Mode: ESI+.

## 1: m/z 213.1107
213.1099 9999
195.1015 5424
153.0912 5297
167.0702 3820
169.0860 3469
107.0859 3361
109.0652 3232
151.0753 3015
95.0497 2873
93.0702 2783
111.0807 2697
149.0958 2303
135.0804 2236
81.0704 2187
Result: Tentative composition C9H18NaO4+. This spectrum alone may not be enough to confirm it. Retention 89 s.

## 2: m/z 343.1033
181.0495 9999 [C9H9O4+ loss of C6H10O5]
182.0529 1105
193.0495 1066 [C10H9O4+ loss of C5H10O5]
325.0916 888 [C15H17O8+ loss of H2O]
89.0602 792 [C4H9O2+]
123.0455 776
134.1189 729
140.0683 722
81.0341 673 [C5H5O+]
221.1648 595
140.0467 594
155.0706 544 [C8H11O3+ loss of C7H8O6]
87.0447 526 [C4H7O2+]
109.0297 497
Result: Tentative composition C15H19O9+. Estimated probability 0.61. Retention 90 s.

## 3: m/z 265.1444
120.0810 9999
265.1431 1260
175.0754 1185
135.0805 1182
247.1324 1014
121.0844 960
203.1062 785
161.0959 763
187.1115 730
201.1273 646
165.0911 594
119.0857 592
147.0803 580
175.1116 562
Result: Low-mass fragments fit 135.0805 C9H11O+, 120.0810 C8H10N+, 119.0857 C9H11+. Possible markers: 120.0810 (phenylalanine immonium). Retention 91 s.

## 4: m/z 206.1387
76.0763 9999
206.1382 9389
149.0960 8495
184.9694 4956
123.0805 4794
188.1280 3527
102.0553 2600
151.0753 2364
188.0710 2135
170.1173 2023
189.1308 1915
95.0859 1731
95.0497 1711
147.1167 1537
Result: Tentatively Dexpanthenol, CC(C)(CO)C(O)C(=O)NCCCO (C9H19NO4, [M+H]+). Retention 92 s.

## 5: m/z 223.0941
223.0940 9999 [C10H16NaO4+ (precursor)]
207.0994 189
200.9722 179
205.0838 172 [C10H14NaO3+ loss of H2O]
155.9746 159
149.0959 118 [C10H13O+ loss of H3NaO3]
177.9561 115
99.0445 112 [C5H7O2+ loss of C5H9NaO2]
207.1407 111
123.0807 111 [C8H11O+ loss of C2H5NaO3]
111.0808 99 [C7H11O+ loss of C3H5NaO3]
121.0652 97 [C8H9O+ loss of C2H7NaO3]
177.0907 88
165.0907 85 [C10H13O2+ loss of H3NaO2]
Result: Likely formula C10H16O4 ([M+Na]+, ion C10H16NaO4+). Estimated probability 0.77. Retention 93 s.

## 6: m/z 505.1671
203.0525 9999 [C6H12NaO6+]
505.1673 6830 [C23H30NaO11+ (precursor)]
137.0612 1809
325.1032 1311 [C17H18NaO5+ loss of C6H12O6]
204.0584 614
140.0696 607
139.0399 277
137.0502 271
123.0454 237
479.0904 216
295.0965 212
Result: Tentatively Hovetrichoside A, COc1cc(C(CO)C(OC2OC(CO)C(O)C(O)C2O)c2ccc(O)c(OC)c2)ccc1O or a related isomer (C23H30O11, [M+Na]+). This scan alone may not settle the call. Estimated probability 0.52. Retention 95 s.

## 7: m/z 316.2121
102.0917 9999 [C5H12NO+]
316.2116 5341 [C16H30NO5+ (precursor)]
200.1029 2512
123.1170 2051 [C9H15+ loss of C7H15NO5]
116.0709 1188 [C5H10NO2+]
103.0951 647
85.0403 556
86.0969 555 [C5H12N+]
84.0813 523 [C5H10N+]
171.1489 517
173.1284 510
115.0392 487 [C5H7O3+]
128.1073 483 [C7H14NO+ loss of C9H16O4]
263.0910 479
Result: Likely formula C16H29NO5 ([M+H]+, ion C16H30NO5+). Estimated probability 0.84. Retention 98 s.
Candidates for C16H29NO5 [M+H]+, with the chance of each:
COC(=O)CCC(=O)OCCN1C(C)(C)CC(O)CC1(C)C (0.13)
other (0.87)

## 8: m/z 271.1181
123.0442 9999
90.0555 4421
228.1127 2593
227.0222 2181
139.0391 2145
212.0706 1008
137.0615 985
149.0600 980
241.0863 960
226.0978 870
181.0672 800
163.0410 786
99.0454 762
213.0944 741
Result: Losses from the precursor: HNCO to 228.1127. Low-mass fragments fit 139.0391 C7H7O3+, 123.0442 C7H7O2+, 90.0555 C3H8NO2+. Tentative formulas, best first: C14H15N4O2+ 0.13. Retention 98 s.

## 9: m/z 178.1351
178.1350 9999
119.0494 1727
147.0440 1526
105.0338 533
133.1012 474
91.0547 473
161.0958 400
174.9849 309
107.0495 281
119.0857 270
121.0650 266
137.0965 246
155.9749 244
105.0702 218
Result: Low-mass fragments fit 137.0965 C9H13O+, 133.1012 C10H13+, 121.0650 C8H9O+, 119.0857 C9H11+, 107.0495 C7H7O+, 105.0702 C8H9+, 91.0547 C7H7+. Possible markers: 91.0547 (benzyl or tropylium). Retention 98 s.

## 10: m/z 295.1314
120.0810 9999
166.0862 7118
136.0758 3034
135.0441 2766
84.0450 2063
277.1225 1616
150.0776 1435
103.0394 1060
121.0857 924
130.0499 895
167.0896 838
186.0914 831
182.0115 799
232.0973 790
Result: Low-mass fragments fit 136.0758 C8H10NO+, 130.0499 C5H8NO3+, 120.0810 C8H10N+, 103.0394 C4H7O3+, 84.0450 C4H6NO+. Possible markers: 136.0758 (tyrosine immonium), 120.0810 (phenylalanine immonium), 84.0450 (glutamate or glutamine fragment). Tentative formulas, best first: C14H20ClN4O+ 0.44; C11H23N2O5S+ 0.15. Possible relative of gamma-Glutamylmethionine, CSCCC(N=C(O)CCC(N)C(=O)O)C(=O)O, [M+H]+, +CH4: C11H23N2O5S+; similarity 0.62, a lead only. Retention 99 s.

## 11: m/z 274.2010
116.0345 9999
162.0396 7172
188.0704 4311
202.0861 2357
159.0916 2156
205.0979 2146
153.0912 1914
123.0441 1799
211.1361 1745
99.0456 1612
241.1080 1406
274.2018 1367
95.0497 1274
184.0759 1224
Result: Tentative composition C14H28NO4+. This scan alone may not settle the call. Much of the strong signal is not assigned to this ion. Retention 102 s.

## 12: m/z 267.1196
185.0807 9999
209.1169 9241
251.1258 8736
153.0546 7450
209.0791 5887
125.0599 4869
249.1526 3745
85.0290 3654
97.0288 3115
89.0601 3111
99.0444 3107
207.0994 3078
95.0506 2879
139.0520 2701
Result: Losses from the precursor: C2H4O2 to 207.0994. Low-mass fragments fit 125.0599 C7H9O2+, 99.0444 C5H7O2+, 97.0288 C5H5O2+, 89.0601 C4H9O2+, 85.0290 C4H5O2+. Possible markers: 89.0601 (polyethylene glycol unit). Retention 103 s.

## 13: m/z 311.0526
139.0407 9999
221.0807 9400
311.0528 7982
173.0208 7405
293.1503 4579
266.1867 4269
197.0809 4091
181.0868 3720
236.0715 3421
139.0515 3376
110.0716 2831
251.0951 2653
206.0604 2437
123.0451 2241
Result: The ion is C15H12NaO6+. Another ion of the same compound would help confirm this. Retention 103 s.

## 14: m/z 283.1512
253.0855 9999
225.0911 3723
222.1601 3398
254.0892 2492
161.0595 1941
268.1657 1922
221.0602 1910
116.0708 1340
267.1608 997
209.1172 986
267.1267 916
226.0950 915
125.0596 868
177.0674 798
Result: Tentative composition C13H24NaO5+. This scan alone may not settle the call. Much of the strong signal is not assigned to this ion. Retention 105 s.

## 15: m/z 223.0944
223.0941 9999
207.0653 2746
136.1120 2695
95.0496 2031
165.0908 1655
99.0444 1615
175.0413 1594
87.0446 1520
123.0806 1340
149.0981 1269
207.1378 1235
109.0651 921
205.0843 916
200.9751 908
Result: The ion is C10H16NaO4+. This scan alone may not settle the call. Retention 110 s.

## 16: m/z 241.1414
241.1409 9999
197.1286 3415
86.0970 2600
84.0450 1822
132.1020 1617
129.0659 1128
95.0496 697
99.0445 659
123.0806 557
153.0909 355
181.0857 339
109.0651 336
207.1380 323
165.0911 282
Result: Low-mass fragments fit 132.1020 C6H14NO2+, 86.0970 C5H12N+. Possible markers: 86.0970 (leucine or isoleucine immonium). Retention 113 s.

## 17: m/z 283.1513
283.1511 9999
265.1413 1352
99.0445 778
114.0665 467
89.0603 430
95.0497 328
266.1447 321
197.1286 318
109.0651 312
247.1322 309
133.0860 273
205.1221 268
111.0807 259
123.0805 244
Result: Losses from the precursor: H2O to 265.1413. Low-mass fragments fit 133.0860 C6H13O3+, 111.0807 C7H11O+, 99.0445 C5H7O2+, 89.0603 C4H9O2+. Possible markers: 133.0860 (polyethylene glycol unit), 89.0603 (polyethylene glycol unit). Retention 114 s.

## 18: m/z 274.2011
153.0910 9999
211.1328 9818 [C12H19O3+ loss of C2H9NO]
95.0496 4277 [C6H7O+ loss of C8H21NO3]
99.0445 3667 [C5H7O2+ loss of C9H21NO2]
274.2047 2636 [C14H28NO4+ (precursor)]
169.1223 2617 [C10H17O2+ loss of C4H11NO2]
109.0650 1767 [C7H9O+ loss of C7H19NO3]
151.1120 1645
212.1364 1566
193.0515 1388
154.0943 1227
229.1469 1132
193.1223 992 [C12H17O2+ loss of C2H11NO2]
184.0461 965
Result: Likely formula C14H24O4 ([M+NH4]+, ion C14H28NO4+). Estimated probability 0.83. Retention 114 s.

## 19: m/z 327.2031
89.0602 9999 [C4H9O2+]
133.0860 6747 [C6H13O3+ loss of C8H18O5]
211.0754 5766
107.0495 1976 [C7H7O+]
177.1124 1471 [C8H17O4+ loss of C6H14O4]
99.0446 1361 [C5H7O2+]
229.1553 1247
253.0851 1140
309.1724 1114
283.1756 1024 [C12H27O7+ loss of C2H4O]
149.0962 908 [C10H13O+ loss of C4H18O7]
109.0662 834
95.0504 831
311.1326 796
Result: Tentatively heptaethylene glycol, OCCOCCOCCOCCOCCOCCOCCO (C14H30O8, [M+H]+). Estimated probability 0.64. Retention 115 s.
Candidates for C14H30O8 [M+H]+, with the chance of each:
heptaethylene glycol, OCCOCCOCCOCCOCCOCCOCCO (0.64)
other (0.36)

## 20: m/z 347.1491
211.0753 9999 [C14H11O2+ loss of C5H12O4]
253.0857 1914 [C16H13O3+ loss of C3H10O3]
212.0785 1811
275.1064 1527 [C19H15O2+ loss of H8O4]
225.0909 1467 [C15H13O2+ loss of C4H10O4]
251.1065 1339 [C17H15O2+ loss of C2H8O4]
311.1276 973 [C19H19O4+ loss of 2 H2O]
185.0808 835 [C9H13O4+ loss of C10H10O2]
293.1167 748 [C19H17O3+ loss of 3 H2O]
257.0957 660 [C19H13O+ loss of H10O5]
269.1168 482 [C17H17O3+ loss of C2H6O3]
276.1096 445
254.0892 425
233.0957 340
Result: Tentatively Oc1ccc2cc1-c1cc(ccc1O)CC(O)C(O)CC(O)C(O)C2 or a related isomer (C19H22O6, [M+H]+). Estimated probability 0.51. Retention 117 s.
Candidates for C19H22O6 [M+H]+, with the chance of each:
Oc1ccc2cc1-c1cc(ccc1O)CC(O)C(O)CC(O)C(O)C2 (0.35)
Oc1ccc2cc1-c1cc(ccc1O)CC(O)C(O)C(O)CC(O)C2 (0.11)
other (0.54)

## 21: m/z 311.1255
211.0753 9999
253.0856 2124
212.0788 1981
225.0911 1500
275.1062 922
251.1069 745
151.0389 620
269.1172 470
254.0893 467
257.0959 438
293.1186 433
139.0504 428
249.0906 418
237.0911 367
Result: Tentative composition C14H19N2O6+. This spectrum alone may not be enough to confirm it. Much of the strong signal is not assigned to this ion. Retention 117 s.

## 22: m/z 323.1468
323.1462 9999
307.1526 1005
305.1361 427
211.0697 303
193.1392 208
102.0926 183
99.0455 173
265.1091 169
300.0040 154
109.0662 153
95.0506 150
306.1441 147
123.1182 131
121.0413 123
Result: Tentative composition C15H24NaO6+. Retention 117 s.

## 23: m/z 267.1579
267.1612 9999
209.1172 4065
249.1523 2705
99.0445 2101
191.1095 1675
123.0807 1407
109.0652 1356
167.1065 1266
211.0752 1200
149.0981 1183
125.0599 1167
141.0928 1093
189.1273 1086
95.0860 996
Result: Low-mass fragments fit 125.0599 C7H9O2+, 123.0807 C8H11O+, 109.0652 C7H9O+, 99.0445 C5H7O2+, 95.0860 C7H11+. Retention 117 s.

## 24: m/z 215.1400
215.1393 9999 [C10H19N2O3+ (precursor)]
198.1488 8944
155.1066 7924 [C9H15O2+ loss of CH4N2O]
86.0606 2820 [C4H8NO+ loss of C6H11NO2]
87.0446 1960 [C4H7O2+ loss of C6H12N2O]
95.0860 1950 [C7H11+ loss of C3H8N2O3]
85.0402 1344 [C3H5N2O+ loss of C7H14O2]
130.1228 1324 [C7H16NO+ loss of C3H3NO2]
156.1102 897
154.1227 825 [C9H16NO+ loss of CH3NO2]
109.1015 799 [C8H13+ loss of C2H6N2O3]
181.0860 790
111.0807 697 [C7H11O+ loss of C3H8N2O2]
199.1522 658
Result: Tentative composition C10H19N2O3+. Estimated probability 0.79. Retention 118 s.

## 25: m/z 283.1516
283.1513 9999 [C13H24NaO5+ (precursor)]
265.1413 2651 [C13H22NaO4+ loss of H2O]
99.0444 525 [C5H7O2+ loss of C8H17NaO3]
266.1447 472
247.1325 287
225.1087 283
197.1290 248
132.1018 237
243.1339 208
86.0969 205
183.1017 205 [C10H15O3+ loss of C3H9NaO2]
123.0805 192 [C8H11O+ loss of C5H13NaO4]
95.0496 186 [C6H7O+ loss of C7H17NaO4]
109.0652 181 [C7H9O+ loss of C6H15NaO4]
Result: Likely formula C13H24O5 ([M+Na]+, ion C13H24NaO5+). This scan alone may not settle the call. Estimated probability 0.78. Retention 119 s.

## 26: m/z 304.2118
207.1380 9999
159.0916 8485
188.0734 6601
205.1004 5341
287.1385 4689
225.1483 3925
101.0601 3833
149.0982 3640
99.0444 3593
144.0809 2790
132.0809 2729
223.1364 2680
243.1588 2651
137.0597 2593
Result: Tentative composition C15H30NO5+. This scan alone may not settle the call. Much of the strong signal is not assigned to this ion. Retention 119 s.

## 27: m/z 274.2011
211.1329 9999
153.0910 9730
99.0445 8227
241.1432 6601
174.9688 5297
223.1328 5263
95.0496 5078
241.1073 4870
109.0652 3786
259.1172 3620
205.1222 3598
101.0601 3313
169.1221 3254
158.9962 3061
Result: Likely formula C14H24O4 ([M+NH4]+, ion C14H28NO4+). Much of the strong signal is not assigned to this ion. Retention 120 s.

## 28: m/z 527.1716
527.1730 9999 [C22H32NaO13+ (precursor)]
140.0683 2053
283.1510 1196 [C13H24NaO5+]
465.1714 1127 [C21H30NaO10+ loss of CH2O3]
329.0839 1034 [C12H18NaO9+ loss of C10H14O4]
220.0709 828 [C10H13NaO4+•]
467.1511 611 [C20H28NaO11+ loss of C2H4O2]
221.0812 452 [C12H13O4+]
383.1324 448
466.1843 360
267.1603 357 [C15H23O4+]
185.0446 337 [C8H9O5+]
267.1247 277
393.2170 277
Result: Likely formula C22H32O13 ([M+Na]+, ion C22H32NaO13+). Estimated probability 0.75. Retention 122 s.
Candidates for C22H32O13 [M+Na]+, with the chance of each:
COc1cc(CC(O)CO)ccc1OC1OC(COC(=O)CC(C)(O)CC(=O)O)C(O)C(O)C1O (in silico) (0.10)
other (0.90)

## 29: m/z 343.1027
181.0495 9999 [C9H9O4+ loss of C6H10O5]
182.0529 1304
89.0602 1044 [C4H9O2+]
133.0860 845 [C6H13O3+]
325.0925 790 [C15H17O8+ loss of H2O]
81.0341 656 [C5H5O+]
140.0468 543
327.2014 501
155.0722 460
109.0289 428 [C6H5O2+]
85.0291 415 [C4H5O2+]
299.1172 346
86.0969 323
199.0632 312
Result: Tentatively COc1cc(C(=O)OCC2OC(O)C(O)C(O)C2O)cc(OC)c1O or a related isomer (C15H20O10, [M+H-H2O]+). Estimated probability 0.51. Retention 123 s.
Candidates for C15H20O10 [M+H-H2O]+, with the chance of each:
COc1cc(C(=O)OCC2OC(O)C(O)C(O)C2O)cc(OC)c1O (0.38)
Benzoic acid + 1O, 2MeO, O-Hex, COc1cc(C(=O)OC2OC(CO)C(O)C(O)C2O)cc(OC)c1O (0.09)
other (0.53)

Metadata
Listed for the study as a whole: Homo sapiens, environmental samples
Mass spectrometer: Orbitrap (Q-Exactive)
Study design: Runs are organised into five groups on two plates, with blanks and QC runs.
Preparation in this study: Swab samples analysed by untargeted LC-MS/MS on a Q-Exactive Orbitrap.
Material: swab
Accession: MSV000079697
